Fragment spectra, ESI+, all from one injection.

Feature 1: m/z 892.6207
• mass = 103.039 ab = 100.0 assignment = C4H7O3+
• mass = 133.086 ab = 66.2 assignment = C6H13O3+
• mass = 177.112 ab = 15.6 assignment = C8H17O4+
• mass = 147.065 ab = 13.9 assignment = C6H11O4+
• mass = 131.070 ab = 13.5 assignment = C6H11O3+
• mass = 327.289 ab = 9.1 assignment = C20H39O3+
• mass = 313.275 ab = 7.3 assignment = C19H37O3+
• mass = 123.081 ab = 5.6 assignment = C8H11O+
• mass = 175.097 ab = 5.4 assignment = C8H15O4+
• mass = 123.041 ab = 5.1
• mass = 328.293 ab = 4.6
Best ion formula, uncertain: C43H90NO17+. Elutes at 7.9 min.

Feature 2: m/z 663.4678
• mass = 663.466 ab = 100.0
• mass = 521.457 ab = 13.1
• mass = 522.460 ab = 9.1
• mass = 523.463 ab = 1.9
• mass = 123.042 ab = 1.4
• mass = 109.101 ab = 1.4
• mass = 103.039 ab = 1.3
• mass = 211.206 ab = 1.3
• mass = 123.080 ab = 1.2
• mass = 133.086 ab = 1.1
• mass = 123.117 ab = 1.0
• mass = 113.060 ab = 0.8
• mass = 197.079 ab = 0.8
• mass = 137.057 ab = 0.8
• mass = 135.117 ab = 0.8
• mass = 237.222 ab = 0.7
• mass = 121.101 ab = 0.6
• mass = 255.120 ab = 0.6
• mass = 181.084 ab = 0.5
By mass alone: 135.117 C10H15+, 133.086 C6H13O3+, 123.117 C9H15+, 123.080 C8H11O+, 113.060 C6H9O2+, 109.101 C8H13+, 103.039 C4H7O3+. No confident formula. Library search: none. Elutes at 8.0 min.

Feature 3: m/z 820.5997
• mass = 133.086 ab = 100.0 assignment = C6H13O3+
• mass = 177.112 ab = 34.8 assignment = C8H17O4+
• mass = 131.071 ab = 11.0 assignment = C6H11O3+
• mass = 123.042 ab = 10.4
• mass = 103.039 ab = 8.3 assignment = C4H7O3+
• mass = 139.075 ab = 7.8 assignment = C8H11O2+
• mass = 111.081 ab = 7.3 assignment = C7H11O+
• mass = 123.081 ab = 6.8 assignment = C8H11O+
• mass = 175.097 ab = 6.6 assignment = C8H15O4+
• mass = 260.933 ab = 5.7
• mass = 648.296 ab = 5.6
• mass = 761.465 ab = 5.5
• mass = 121.101 ab = 5.4 assignment = C9H13+
• mass = 732.520 ab = 5.3
• mass = 334.074 ab = 5.3
• mass = 471.146 ab = 5.1
• mass = 369.047 ab = 4.4
Best ion formula, uncertain: C40H86NO15+. Elutes at 7.7 min.
Possible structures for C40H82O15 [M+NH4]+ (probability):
  CCCCCCCCCCCCOCCOCCOCCOCCOCCOCCOCCOCCOCCOCCOCCOCCOCCOCCO (14%)
  not listed (86%)

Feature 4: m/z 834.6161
• mass = 133.086 ab = 100.0 assignment = C6H13O3+
• mass = 177.112 ab = 34.0 assignment = C8H17O4+
• mass = 103.039 ab = 19.5 assignment = C4H7O3+
• mass = 123.081 ab = 16.0 assignment = C8H11O+
• mass = 131.070 ab = 12.2 assignment = C6H11O3+
• mass = 113.060 ab = 9.7 assignment = C6H9O2+
• mass = 165.851 ab = 8.5
• mass = 776.811 ab = 7.3
• mass = 175.097 ab = 7.1 assignment = C8H15O4+
• mass = 353.157 ab = 7.0
• mass = 147.065 ab = 7.0 assignment = C6H11O4+
• mass = 384.876 ab = 6.9
• mass = 582.574 ab = 6.8
• mass = 316.669 ab = 6.7
• mass = 194.174 ab = 6.5
• mass = 123.042 ab = 6.5
• mass = 121.101 ab = 6.3 assignment = C9H13+
• mass = 133.959 ab = 6.2
• mass = 262.988 ab = 6.0 assignment = C4H7O13+
• mass = 124.893 ab = 5.9
• mass = 133.109 ab = 5.3
Ion C41H88NO15+, likely [M+NH4]+ of C41H84O15; structure open. This scan alone may not settle the call. Elutes at 7.9 min.
Possible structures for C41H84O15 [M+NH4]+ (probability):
  CCCCCCCCCCCCCOCCOCCOCCOCCOCCOCCOCCOCCOCCOCCOCCOCCOCCOCCO (20%)
  CC(C)CCCCCCCCCCOCCOCCOCCOCCOCCOCCOCCOCCOCCOCCOCCOCCOCCOCCO (6%)
  not listed (74%)

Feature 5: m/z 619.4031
• mass = 133.086 ab = 100.0 assignment = C6H13O3+
• mass = 619.403 ab = 97.4 assignment = C30H60NaO11+ (precursor)
• mass = 177.112 ab = 39.9 assignment = C8H17O4+
• mass = 102.068 ab = 11.2
• mass = 188.103 ab = 10.2
• mass = 283.176 ab = 9.5 assignment = C12H27O7+
• mass = 144.077 ab = 9.4
• mass = 221.138 ab = 9.0 assignment = C10H21O5+
• mass = 117.091 ab = 7.1 assignment = C6H13O2+
• mass = 166.090 ab = 6.4
• mass = 131.070 ab = 6.0 assignment = C6H11O3+
• mass = 134.089 ab = 5.7
• mass = 124.081 ab = 5.4
• mass = 113.060 ab = 5.3 assignment = C6H9O2+
• mass = 146.094 ab = 5.1
• mass = 210.116 ab = 4.6
• mass = 175.097 ab = 4.2 assignment = C8H15O4+
• mass = 375.199 ab = 4.1 assignment = C16H32NaO8+
• mass = 178.115 ab = 4.1
Ion C30H60NaO11+, likely [M+Na]+ of C30H60O11; structure open. Likely class: Carboxylic acids and derivatives. Another ion of the same compound would help confirm this. Elutes at 7.8 min.

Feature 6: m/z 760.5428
• mass = 103.039 ab = 100.0 assignment = C4H7O3+
• mass = 133.086 ab = 95.0 assignment = C6H13O3+
• mass = 131.070 ab = 21.6 assignment = C6H11O3+
• mass = 177.112 ab = 21.1 assignment = C8H17O4+
• mass = 147.065 ab = 15.5 assignment = C6H11O4+
• mass = 123.042 ab = 11.1
• mass = 235.118 ab = 10.5 assignment = C10H19O6+
• mass = 123.081 ab = 8.2 assignment = C8H11O+
• mass = 113.060 ab = 7.8 assignment = C6H9O2+
• mass = 137.057 ab = 7.6
• mass = 191.092 ab = 7.5 assignment = C8H15O5+
• mass = 115.075 ab = 7.2 assignment = C6H11O2+
• mass = 175.097 ab = 7.0 assignment = C8H15O4+
• mass = 207.123 ab = 6.4 assignment = C9H19O5+
• mass = 592.867 ab = 5.7
• mass = 197.079 ab = 5.5
• mass = 163.047 ab = 5.3
• mass = 181.085 ab = 5.3
• mass = 677.892 ab = 5.3
• mass = 408.166 ab = 5.0
• mass = 376.900 ab = 4.9
• mass = 355.880 ab = 4.8
• mass = 125.060 ab = 4.8 assignment = C7H9O2+
• mass = 632.754 ab = 4.6
• mass = 121.101 ab = 4.6 assignment = C9H13+
• mass = 110.070 ab = 4.5
• mass = 157.947 ab = 4.3
Ion C37H78NO14+, likely [M+NH4]+ of C37H74O14; structure open. Likely class: Carboxylic acids and derivatives. Elutes at 8.0 min.
Possible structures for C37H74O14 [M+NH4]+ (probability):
  CCCCCCCCCCCCCOCCOCCOCCOCCOCCOCCOCCOCCOCCOCCOCCOCC(=O)O (18%)
  CCCCCCCCCCCCCOC(=O)COCCOCCOCCOCCOCCOCCOCCOCCOCCOCCOCCO (in silico) (3%)
  not listed (79%)

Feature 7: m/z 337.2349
• mass = 337.236 ab = 100.0 assignment = C18H34NaO4+ (precursor)
• mass = 319.225 ab = 15.0 assignment = C18H32NaO3+ (H2O lost)
• mass = 123.081 ab = 3.2 assignment = C8H11O+
• mass = 320.228 ab = 1.6
• mass = 101.060 ab = 1.5 assignment = C5H9O2+
• mass = 279.232 ab = 1.4 assignment = C18H31O2+ (H3NaO2 lost)
• mass = 121.101 ab = 1.1 assignment = C9H13+
• mass = 115.076 ab = 1.1 assignment = C6H11O2+
• mass = 255.145 ab = 0.7
• mass = 296.119 ab = 0.7
• mass = 159.117 ab = 0.6 assignment = C12H15+
• mass = 295.115 ab = 0.6
• mass = 111.081 ab = 0.6 assignment = C7H11O+
• mass = 107.086 ab = 0.6 assignment = C8H11+
Best ion formula, uncertain: C18H34NaO4+. Elutes at 6.4 min.

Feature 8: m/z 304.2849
• mass = 304.285 ab = 100.0 assignment = C17H38NO3+ (precursor)
• mass = 122.081 ab = 48.1 assignment = C4H12NO3+
• mass = 118.086 ab = 2.0 assignment = C5H12NO2+
Tentatively N,N-bis(2-hydroxyethyl)tridecan-1-amine oxide, CCCCCCCCCCCCC[N+]([O-])(CCO)CCO or a related isomer (C17H37NO3, [M+H]+). Likely class: Organonitrogen compounds. Elutes at 6.0 min.
Possible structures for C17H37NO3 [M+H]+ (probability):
  N,N-bis(2-hydroxyethyl)tridecan-1-amine oxide, CCCCCCCCCCCCC[N+]([O-])(CCO)CCO (68%)
  not listed (32%)

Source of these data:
Sample origin: Pseudomonas sp. GV034
Acquired on: Q Exactive
Material: culture supernatant
Medium: R2A
Strain: Pseudomonas sp. GV034
Extract: methanol-water (1:1)
Method: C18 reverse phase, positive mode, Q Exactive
Data set: Populus trees 153 microbial isolates
